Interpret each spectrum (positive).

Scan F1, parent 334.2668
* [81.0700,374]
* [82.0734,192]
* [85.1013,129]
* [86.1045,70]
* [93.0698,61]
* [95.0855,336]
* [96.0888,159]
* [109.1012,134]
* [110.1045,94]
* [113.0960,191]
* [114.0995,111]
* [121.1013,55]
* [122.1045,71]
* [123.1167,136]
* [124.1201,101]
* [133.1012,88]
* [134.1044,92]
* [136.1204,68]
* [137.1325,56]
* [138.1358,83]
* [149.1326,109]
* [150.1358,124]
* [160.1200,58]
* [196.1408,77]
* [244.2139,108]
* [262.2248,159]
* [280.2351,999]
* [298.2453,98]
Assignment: Tentative composition C18H37O5+. What was isolated is the M+1 isotope of that ion. Observed at 3.7 min.

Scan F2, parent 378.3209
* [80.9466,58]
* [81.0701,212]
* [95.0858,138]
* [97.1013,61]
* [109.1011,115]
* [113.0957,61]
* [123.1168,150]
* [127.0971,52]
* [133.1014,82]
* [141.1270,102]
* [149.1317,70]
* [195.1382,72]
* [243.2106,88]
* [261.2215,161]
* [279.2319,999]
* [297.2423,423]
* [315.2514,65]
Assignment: C20H44NO5+; most likely C20H40O5 as [M+NH4]+. No structure assigned. Estimated probability 0.78. Observed at 3.7 min.
Peaks: 81.0701 C6H9+; 95.0858 C7H11+; 97.1013 C7H13+; 109.1011 C8H13+; 113.0957 C7H13O+; 123.1168 C9H15+; 133.1014 C10H13+; 141.1270 C9H17O+; 149.1317 C11H17+; 195.1382 C12H19O2+; 261.2215 C18H29O+; 279.2319 C18H31O2+ (C2H13NO3 lost); 297.2423 C18H33O3+ (C2H11NO2 lost)

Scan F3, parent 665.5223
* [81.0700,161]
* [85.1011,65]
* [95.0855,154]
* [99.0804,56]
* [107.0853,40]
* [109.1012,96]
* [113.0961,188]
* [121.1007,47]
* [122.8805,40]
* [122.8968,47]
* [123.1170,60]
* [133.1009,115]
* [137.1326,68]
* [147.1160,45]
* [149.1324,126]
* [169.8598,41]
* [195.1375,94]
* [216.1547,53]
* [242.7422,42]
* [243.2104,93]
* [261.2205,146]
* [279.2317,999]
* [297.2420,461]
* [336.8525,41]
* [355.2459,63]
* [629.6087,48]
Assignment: Tentative composition C35H74N2O7P+. The call may need more than this one scan. Estimated probability 0.66. Observed at 3.7 min.
Peaks: 81.0700 C6H9+; 85.1011 C6H13+; 95.0855 C7H11+; 99.0804 C6H11O+; 109.1012 C8H13+; 113.0961 C7H13O+; 121.1007 C9H13+; 123.1170 C9H15+; 133.1009 C10H13+; 137.1326 C10H17+; 147.1160 C11H15+; 149.1324 C11H17+; 195.1375 C12H19O2+; 243.2104 C18H27+; 261.2205 C18H29O+; 279.2317 C18H31O2+; 297.2420 C18H33O3+

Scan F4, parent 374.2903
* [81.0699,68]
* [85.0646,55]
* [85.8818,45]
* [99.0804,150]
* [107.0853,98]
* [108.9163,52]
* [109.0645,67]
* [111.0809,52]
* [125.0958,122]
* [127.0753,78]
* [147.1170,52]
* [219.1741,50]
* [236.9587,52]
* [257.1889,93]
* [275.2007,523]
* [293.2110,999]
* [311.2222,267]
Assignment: Tentative composition C20H40NO5+. This scan alone may not settle the call. Estimated probability 0.74. Observed at 3.7 min.
Peaks: 81.0699 C6H9+; 85.0646 C5H9O+; 99.0804 C6H11O+; 107.0853 C8H11+; 109.0645 C7H9O+; 111.0809 C7H11O+; 125.0958 C8H13O+; 127.0753 C7H11O2+; 147.1170 C11H15+; 257.1889 C18H25O+; 275.2007 C18H27O2+ (C2H13NO3 lost); 293.2110 C18H29O3+ (C2H11NO2 lost); 311.2222 C18H31O4+ (C2H9NO lost)

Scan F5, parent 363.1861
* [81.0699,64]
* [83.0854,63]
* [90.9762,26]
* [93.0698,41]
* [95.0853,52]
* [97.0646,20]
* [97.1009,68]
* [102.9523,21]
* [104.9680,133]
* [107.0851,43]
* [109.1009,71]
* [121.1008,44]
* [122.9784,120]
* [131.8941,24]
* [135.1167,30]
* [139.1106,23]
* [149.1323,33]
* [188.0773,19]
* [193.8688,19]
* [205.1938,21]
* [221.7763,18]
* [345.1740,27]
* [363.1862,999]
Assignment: Fragments with one fitting formula: 149.1323 C11H17+, 135.1167 C10H15+, 121.1008 C9H13+, 109.1009 C8H13+, 107.0851 C8H11+, 97.1009 C7H13+, 97.0646 C6H9O+, 95.0853 C7H11+, 93.0698 C7H9+, 83.0854 C6H11+, 81.0699 C6H9+. Observed at 3.8 min.

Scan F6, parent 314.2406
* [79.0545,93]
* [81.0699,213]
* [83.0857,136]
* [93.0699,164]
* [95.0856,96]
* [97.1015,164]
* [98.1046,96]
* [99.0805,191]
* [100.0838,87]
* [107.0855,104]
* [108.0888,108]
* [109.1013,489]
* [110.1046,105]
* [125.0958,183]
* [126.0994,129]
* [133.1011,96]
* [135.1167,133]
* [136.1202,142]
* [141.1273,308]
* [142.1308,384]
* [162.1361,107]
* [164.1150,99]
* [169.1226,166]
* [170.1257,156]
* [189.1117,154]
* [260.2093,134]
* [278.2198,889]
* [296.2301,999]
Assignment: The ion is C18H33O4+. What was isolated is the M+1 isotope of that ion. Observed at 3.9 min.

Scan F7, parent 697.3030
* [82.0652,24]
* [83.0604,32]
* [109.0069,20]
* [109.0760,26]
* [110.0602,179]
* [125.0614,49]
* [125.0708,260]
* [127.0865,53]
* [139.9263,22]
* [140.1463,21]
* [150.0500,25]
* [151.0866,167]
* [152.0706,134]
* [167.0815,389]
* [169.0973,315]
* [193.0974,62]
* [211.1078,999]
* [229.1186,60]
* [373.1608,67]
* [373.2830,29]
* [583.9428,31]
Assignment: Tentative formulas, best first: C29H49N2O17+, score 0.55. Under C29H49N2O17+: fragment formulas: 373.1608 C16H25N2O8+, 229.1186 C10H17N2O4+, 211.1078 C10H15N2O3+, 193.0974 C10H13N2O2+, 169.0973 C8H13N2O2+, 167.0815 C8H11N2O2+, 152.0706 C8H10NO2+, 151.0866 C8H11N2O+, 127.0865 C6H11N2O+, 125.0708 C6H9N2O+, 110.0602 C6H8NO+. Observed at 4.1 min.

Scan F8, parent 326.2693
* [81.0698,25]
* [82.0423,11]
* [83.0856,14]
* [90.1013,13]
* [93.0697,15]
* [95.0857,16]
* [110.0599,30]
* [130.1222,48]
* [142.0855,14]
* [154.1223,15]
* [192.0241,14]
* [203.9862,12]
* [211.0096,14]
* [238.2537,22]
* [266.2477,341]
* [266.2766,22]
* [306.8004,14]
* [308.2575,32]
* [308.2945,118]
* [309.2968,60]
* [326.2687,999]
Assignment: Tentative composition C19H36NO3+. Estimated probability 0.80. Observed at 4.5 min.
Ranked candidates for C19H35NO3 [M+H]+: CCCCCCCC(C)(O)CC=C(NC(C)=O)C(=O)CC(C)C: 0.19; CCCCCCCC(C)(O)C=CC(NC(C)=O)C(=O)CC(C)C: 0.10; methyl 9-(3-hexyl-4,5-dihydro-1,2-oxazol-4-yl)nonanoate, CCCCCCC1=NOCC1CCCCCCCCC(=O)OC: 0.05; none of these: 0.66
Peaks: 81.0698 C6H9+; 83.0856 C6H11+; 93.0697 C7H9+; 95.0857 C7H11+; 110.0599 C6H8NO+; 130.1222 C7H16NO+; 142.0855 C7H12NO2+; 154.1223 C9H16NO+; 238.2537 C16H32N+ (C3H4O3 lost); 266.2477 C17H32NO+ (C2H4O2 lost); 308.2575 C19H34NO2+ (H2O lost); 326.2687 C19H36NO3+ precursor

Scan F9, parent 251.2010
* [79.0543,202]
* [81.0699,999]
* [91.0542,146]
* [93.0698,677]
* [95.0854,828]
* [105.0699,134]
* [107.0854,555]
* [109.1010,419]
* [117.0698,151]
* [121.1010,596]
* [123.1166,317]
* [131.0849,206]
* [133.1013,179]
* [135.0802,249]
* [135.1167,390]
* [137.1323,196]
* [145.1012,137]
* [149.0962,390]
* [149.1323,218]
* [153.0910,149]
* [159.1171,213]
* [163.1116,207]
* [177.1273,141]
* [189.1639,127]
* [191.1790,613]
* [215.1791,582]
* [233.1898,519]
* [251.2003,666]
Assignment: [M+H]+ of C16H26O2, probably Sclareolide, CC1(C)CCCC2(C)C1CCC1(C)OC(=O)CC12. Estimated probability 0.74. Observed at 4.6 min.
Ranked candidates for C16H26O2 [M+H]+: Sclareolide, CC1(C)CCCC2(C)C1CCC1(C)OC(=O)CC12: 0.74; none of these: 0.26
Peaks: 79.0543 C6H7+; 81.0699 C6H9+; 91.0542 C7H7+; 93.0698 C7H9+; 95.0854 C7H11+; 105.0699 C8H9+; 107.0854 C8H11+; 109.1010 C8H13+; 117.0698 C9H9+; 121.1010 C9H13+; 123.1166 C9H15+; 131.0849 C10H11+; 133.1013 C10H13+; 135.0802 C9H11O+; 135.1167 C10H15+; 137.1323 C10H17+; 149.0962 C10H13O+; 149.1323 C11H17+; 153.0910 C9H13O2+ (C7H14 lost); 163.1116 C11H15O+ (C5H12O lost); 177.1273 C12H17O+ (C4H10O lost); 189.1639 C14H21+ (C2H6O2 lost); 191.1790 C14H23+ (C2H4O2 lost); 215.1791 C16H23+ (2 H2O lost); 233.1898 C16H25O+ (H2O lost); 251.2003 C16H27O2+ precursor

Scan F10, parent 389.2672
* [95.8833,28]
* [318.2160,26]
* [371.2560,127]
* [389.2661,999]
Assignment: Tentative composition C22H38NaO4+. This ion alone may not settle the call. Estimated probability 0.52. Observed at 4.7 min.
Peaks: 371.2560 C22H36NaO3+ (H2O lost); 389.2661 C22H38NaO4+ precursor

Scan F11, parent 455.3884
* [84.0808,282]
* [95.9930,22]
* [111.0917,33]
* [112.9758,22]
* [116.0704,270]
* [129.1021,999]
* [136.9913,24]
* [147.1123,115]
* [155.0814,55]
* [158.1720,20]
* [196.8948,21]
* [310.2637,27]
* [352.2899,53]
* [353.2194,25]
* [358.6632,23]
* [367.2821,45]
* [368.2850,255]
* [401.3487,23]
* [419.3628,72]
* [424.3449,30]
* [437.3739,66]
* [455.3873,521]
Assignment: Fragments with one fitting formula: 155.0814 C7H11N2O2+, 147.1123 C6H15N2O2+, 129.1021 C6H13N2O+, 116.0704 C5H10NO2+, 84.0808 C5H10N+. Commonly read as 84.0808 (lysine or pipecolate immonium), though other structures fit. Observed at 4.9 min.

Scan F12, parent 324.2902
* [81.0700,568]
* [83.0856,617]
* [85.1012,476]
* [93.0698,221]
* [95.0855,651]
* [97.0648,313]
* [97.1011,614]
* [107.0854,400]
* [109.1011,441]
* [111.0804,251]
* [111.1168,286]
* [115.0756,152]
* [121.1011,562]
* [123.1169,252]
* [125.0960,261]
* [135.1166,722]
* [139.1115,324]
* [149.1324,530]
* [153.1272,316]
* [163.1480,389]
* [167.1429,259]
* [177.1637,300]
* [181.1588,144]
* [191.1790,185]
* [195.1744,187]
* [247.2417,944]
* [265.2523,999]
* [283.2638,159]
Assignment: Tentative composition C20H38NO2+. Estimated probability 0.89. Observed at 5.7 min.
Peaks: 81.0700 C6H9+; 83.0856 C6H11+; 85.1012 C6H13+; 93.0698 C7H9+; 95.0855 C7H11+; 97.0648 C6H9O+; 97.1011 C7H13+; 107.0854 C8H11+; 109.1011 C8H13+; 111.0804 C7H11O+; 111.1168 C8H15+; 115.0756 C6H11O2+; 121.1011 C9H13+; 123.1169 C9H15+; 125.0960 C8H13O+; 135.1166 C10H15+; 139.1115 C9H15O+; 149.1324 C11H17+; 153.1272 C10H17O+; 163.1480 C12H19+; 167.1429 C11H19O+; 177.1637 C13H21+; 181.1588 C12H21O+; 191.1790 C14H23+; 195.1744 C13H23O+; 247.2417 C18H31+ (C2H7NO2 lost); 265.2523 C18H33O+ (C2H5NO lost); 283.2638 C18H35O2+ (C2H3N lost)

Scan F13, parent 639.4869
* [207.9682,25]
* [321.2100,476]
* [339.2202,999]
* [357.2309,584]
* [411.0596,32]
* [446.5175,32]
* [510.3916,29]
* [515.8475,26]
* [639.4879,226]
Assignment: Tentative formulas, best first: C34H73O6P2+, score 0.34. Observed at 5.7 min.

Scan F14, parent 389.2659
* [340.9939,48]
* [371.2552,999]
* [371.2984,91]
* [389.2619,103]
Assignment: C22H38NaO4+; most likely C22H38O4 as [M+Na]+. No structure assigned. This ion alone may not settle the call. Estimated probability 0.75. Observed at 5.7 min.
Peaks: 371.2552 C22H36NaO3+ (H2O lost); 389.2619 C22H38NaO4+ precursor

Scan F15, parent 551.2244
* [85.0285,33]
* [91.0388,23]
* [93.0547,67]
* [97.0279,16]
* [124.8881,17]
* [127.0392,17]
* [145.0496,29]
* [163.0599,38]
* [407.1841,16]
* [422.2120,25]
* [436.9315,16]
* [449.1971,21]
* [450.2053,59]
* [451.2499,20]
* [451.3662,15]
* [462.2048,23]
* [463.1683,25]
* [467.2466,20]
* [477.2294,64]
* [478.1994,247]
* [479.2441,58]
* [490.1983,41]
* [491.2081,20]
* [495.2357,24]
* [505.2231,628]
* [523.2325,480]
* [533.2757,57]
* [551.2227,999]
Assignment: Fragments with one fitting formula: 93.0547 C3H9O3+, 85.0285 C4H5O2+. Observed at 6.5 min.

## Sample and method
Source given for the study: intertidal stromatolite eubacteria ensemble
Mass spectrometer: Q Exactive
Preparation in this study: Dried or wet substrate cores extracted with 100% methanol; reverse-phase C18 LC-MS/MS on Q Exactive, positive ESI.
Run details: method: C18 reverse phase, positive ESI, Q Exactive; material: stromatolite substrate core; time: day 2; core depth: bottom; setting: Middle of pool; extract: methanol (100%)
Study: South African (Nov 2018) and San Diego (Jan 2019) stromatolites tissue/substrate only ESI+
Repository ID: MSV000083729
